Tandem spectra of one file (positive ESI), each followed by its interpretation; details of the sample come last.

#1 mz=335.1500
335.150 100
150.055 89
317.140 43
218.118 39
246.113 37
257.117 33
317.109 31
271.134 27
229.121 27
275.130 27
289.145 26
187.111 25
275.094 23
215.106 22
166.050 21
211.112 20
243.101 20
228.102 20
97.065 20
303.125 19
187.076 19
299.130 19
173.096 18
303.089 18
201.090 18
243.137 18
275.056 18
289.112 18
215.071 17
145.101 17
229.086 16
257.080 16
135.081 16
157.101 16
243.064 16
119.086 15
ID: Likely calcium adduct ion: CaC13H26N3O3Na+. It comes off at 225 s.

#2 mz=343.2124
205.123 100
251.128 77
233.117 67
249.148 47
203.143 46
165.091 41 C10H13O2+
187.112 35 C13H15O+
107.086 34 C8H11+
267.160 32 C15H23O4+
307.190 29
135.081 26 C9H11O+
289.179 25
221.154 24 C14H21O2+
147.081 24 C10H11O+
179.107 23 C11H15O2+
159.117 23 C12H15+
149.096 23 C10H13O+
83.086 22 C6H11+
163.112 22 C11H15O+
193.087 22
163.076 22 C10H11O2+
205.087 21
119.086 21 C9H11+
145.101 20 C11H13+
191.070 20
161.096 20 C11H13O+
121.102 19 C9H13+
93.070 18 C7H9+
233.082 18
219.101 18
139.075 17 C8H11O2+
215.107 17
191.107 16
265.105 16
133.101 16 C10H13+
99.081 16 C6H11O+
ID: Best ion formula, uncertain: C18H31O6+. It comes off at 229 s.

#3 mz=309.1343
309.133 100 C16H21O6+ (precursor)
231.101 79 C14H15O3+
291.123 70 C16H19O5+
203.107 59 C13H15O2+
249.112 55
189.091 50 C12H13O2+
245.118 50 C15H17O3+
249.076 47 C13H13O5+
263.128 46 C15H19O4+
217.086 43 C13H13O3+
203.070 42 C12H11O3+
277.109 42 C15H17O5+
175.076 39 C11H11O2+
175.112 39 C12H15O+
217.122 37
161.096 35 C11H13O+
185.096 34 C13H13O+
231.066 34 C13H11O4+
277.074 34
189.055 33 C11H9O3+
147.080 31 C10H11O+
217.050 31
221.117 30 C13H17O3+
213.091 30 C14H13O2+
291.160 29
291.088 28
105.070 27 C8H9+
119.086 27 C9H11+
157.101 27 C12H13+
187.112 27 C13H15O+
207.065 27 C11H11O4+
109.065 26 C7H9O+
273.113 26 C16H17O4+
231.137 26
117.091 26 C6H13O2+
143.086 26 C11H11+
ID: Likely formula C16H20O6 ([M+H]+, ion C16H21O6+). It comes off at 223 s.

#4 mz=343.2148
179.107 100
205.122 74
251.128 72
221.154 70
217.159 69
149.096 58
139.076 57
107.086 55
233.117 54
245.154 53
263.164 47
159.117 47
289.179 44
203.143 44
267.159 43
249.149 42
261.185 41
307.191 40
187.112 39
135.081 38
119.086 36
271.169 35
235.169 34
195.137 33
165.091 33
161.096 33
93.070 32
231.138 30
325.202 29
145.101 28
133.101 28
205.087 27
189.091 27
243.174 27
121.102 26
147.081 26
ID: By mass alone: 159.117 C12H15+, 145.101 C11H13+, 133.101 C10H13+, 121.102 C9H13+, 119.086 C9H11+, 107.086 C8H11+, 93.070 C7H9+. Formula: undetermined. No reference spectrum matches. It comes off at 224 s.

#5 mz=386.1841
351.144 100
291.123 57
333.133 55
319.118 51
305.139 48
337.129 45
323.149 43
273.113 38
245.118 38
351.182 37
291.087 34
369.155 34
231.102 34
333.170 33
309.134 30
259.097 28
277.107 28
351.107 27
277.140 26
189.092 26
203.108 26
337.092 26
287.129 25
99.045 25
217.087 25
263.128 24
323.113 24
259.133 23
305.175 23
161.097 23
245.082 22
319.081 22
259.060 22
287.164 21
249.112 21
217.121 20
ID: By mass alone: 99.045 C5H7O2+. Formula: undetermined. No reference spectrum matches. It comes off at 225 s.

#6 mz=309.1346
309.133 100 C16H21O6+ (precursor)
231.102 78 C14H15O3+
291.123 70 C16H19O5+
203.107 68 C13H15O2+
249.112 68 C14H17O4+
189.091 62 C12H13O2+
217.086 54 C13H13O3+
291.160 50
277.108 50 C15H17O5+
263.128 48 C15H19O4+
175.076 48 C11H11O2+
175.112 47
161.097 47 C11H13O+
249.075 47
245.117 47 C15H17O3+
187.112 42 C13H15O+
217.122 41
259.098 39 C15H15O4+
231.066 37 C13H11O4+
157.102 36 C12H13+
147.080 35 C10H11O+
217.050 34
277.071 33
291.087 33
231.137 32
189.055 31 C11H9O3+
185.096 29 C13H13O+
171.117 29 C13H15+
203.070 29 C12H11O3+
171.080 29 C12H11O+
161.060 29 C10H9O2+
245.154 28
199.112 28 C14H15O+
159.117 28 C12H15+
119.086 27 C9H11+
145.102 27 C11H13+
ID: Likely formula C16H20O6 ([M+H]+, ion C16H21O6+). It comes off at 229 s.

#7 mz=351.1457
351.143 100 C18H23O7+ (precursor)
333.134 50 C18H21O6+
273.113 41 C16H17O4+
333.171 40
231.102 37 C14H15O3+
245.117 37
319.121 37
227.107 35 C15H15O2+
291.124 33 C16H19O5+
315.160 30
185.096 29
287.164 29
213.091 28 C14H13O2+
189.091 27 C12H13O2+
287.129 27 C17H19O4+
305.139 27 C17H21O5+
273.149 26 C17H21O3+
273.077 26 C15H13O5+
259.096 25
255.102 25 C16H15O3+
203.071 24 C12H11O3+
173.096 24 C12H13O+
231.065 24 C13H11O4+
217.122 23
259.133 23 C16H19O3+
291.087 23 C15H15O6+
199.112 22 C14H15O+
319.083 22
161.097 22 C11H13O+
315.123 22 C18H19O5+
245.080 21
123.081 21 C8H11O+
203.106 21
187.112 21 C13H15O+
109.065 20 C7H9O+
213.128 20 C15H17O+
ID: Likely formula C18H22O7 ([M+H]+, ion C18H23O7+). It comes off at 229 s.

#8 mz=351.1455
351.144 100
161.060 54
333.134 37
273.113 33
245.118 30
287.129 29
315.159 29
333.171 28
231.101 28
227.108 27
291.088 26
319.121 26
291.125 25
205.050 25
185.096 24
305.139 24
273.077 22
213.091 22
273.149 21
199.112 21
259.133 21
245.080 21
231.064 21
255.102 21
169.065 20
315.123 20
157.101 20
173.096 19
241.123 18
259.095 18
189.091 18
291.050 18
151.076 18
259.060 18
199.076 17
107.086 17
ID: Likely calcium adduct ion: CaC15H28O5Na+. It comes off at 224 s.

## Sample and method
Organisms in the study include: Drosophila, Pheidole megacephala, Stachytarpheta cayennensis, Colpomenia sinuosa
Acquired on: Q Exactive
Material: seawater dissolved organic matter
Extract: methanol (100%)
Method: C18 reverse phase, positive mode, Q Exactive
Latitude and longitude as deposited: 21.62 N, 158.02 W
Title: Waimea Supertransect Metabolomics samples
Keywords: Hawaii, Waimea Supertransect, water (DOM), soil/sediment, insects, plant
